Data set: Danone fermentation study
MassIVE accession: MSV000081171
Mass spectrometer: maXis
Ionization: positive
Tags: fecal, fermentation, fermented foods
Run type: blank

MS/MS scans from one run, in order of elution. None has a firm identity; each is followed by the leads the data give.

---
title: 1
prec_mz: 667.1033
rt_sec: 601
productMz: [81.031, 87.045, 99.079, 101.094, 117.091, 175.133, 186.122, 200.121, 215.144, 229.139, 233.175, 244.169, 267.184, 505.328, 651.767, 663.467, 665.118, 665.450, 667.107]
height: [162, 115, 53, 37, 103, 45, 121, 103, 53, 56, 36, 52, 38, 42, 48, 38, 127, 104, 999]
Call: Reads as inorganic or metal-containing ion. A better scan would help confirm this. Confidence 0.77.

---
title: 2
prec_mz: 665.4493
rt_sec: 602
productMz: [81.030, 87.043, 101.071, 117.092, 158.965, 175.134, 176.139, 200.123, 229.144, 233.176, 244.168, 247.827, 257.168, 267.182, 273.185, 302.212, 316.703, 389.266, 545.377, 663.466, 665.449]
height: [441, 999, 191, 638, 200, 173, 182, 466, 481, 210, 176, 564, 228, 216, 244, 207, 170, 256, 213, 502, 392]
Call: Small ions: 101.071 C4H9N2O+, 87.043 C4H7O2+.

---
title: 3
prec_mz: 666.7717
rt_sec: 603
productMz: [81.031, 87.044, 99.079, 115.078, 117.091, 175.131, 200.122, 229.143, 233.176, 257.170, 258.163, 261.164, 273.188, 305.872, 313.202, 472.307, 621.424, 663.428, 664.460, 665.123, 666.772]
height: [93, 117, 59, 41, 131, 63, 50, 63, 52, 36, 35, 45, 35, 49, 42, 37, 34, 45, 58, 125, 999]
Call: Reads as inorganic or metal-containing ion. A better scan would help confirm this. Confidence 0.75.

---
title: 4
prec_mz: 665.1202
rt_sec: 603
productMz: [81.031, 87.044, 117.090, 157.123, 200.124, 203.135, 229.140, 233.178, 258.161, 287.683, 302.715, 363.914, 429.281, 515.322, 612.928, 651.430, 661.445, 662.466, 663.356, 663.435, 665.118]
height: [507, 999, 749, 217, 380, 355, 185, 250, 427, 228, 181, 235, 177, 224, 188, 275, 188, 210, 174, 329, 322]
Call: Small ions: 157.123 C9H17O2+, 87.044 C4H7O2+.

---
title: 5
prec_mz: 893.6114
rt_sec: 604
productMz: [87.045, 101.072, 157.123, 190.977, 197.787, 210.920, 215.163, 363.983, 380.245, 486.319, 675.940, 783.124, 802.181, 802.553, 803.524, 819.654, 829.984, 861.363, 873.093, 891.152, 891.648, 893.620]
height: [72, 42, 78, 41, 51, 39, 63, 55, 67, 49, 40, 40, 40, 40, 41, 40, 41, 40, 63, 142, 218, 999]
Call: Small ions: 157.123 C9H17O2+, 87.045 C4H7O2+.

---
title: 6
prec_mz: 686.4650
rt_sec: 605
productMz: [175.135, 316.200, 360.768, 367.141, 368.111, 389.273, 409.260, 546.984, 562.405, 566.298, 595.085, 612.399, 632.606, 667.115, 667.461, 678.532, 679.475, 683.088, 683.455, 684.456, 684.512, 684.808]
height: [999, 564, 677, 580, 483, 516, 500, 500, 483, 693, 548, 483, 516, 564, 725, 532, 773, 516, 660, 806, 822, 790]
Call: Best ion formula, uncertain: C34H64N5O9+. A better scan would help confirm this.

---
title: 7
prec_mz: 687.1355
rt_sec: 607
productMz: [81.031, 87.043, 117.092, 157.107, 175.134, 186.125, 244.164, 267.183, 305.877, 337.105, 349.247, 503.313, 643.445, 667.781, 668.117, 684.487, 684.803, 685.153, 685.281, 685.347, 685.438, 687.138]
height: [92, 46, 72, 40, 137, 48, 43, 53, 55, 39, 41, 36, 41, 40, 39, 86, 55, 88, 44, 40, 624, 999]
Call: Small ions: 117.092 C6H13O2+, 87.043 C4H7O2+.

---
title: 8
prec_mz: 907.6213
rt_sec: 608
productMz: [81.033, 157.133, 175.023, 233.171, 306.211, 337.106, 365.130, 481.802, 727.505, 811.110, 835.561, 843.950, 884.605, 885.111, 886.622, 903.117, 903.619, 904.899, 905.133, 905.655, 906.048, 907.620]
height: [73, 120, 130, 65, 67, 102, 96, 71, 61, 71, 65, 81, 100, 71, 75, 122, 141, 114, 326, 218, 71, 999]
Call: No annotation.
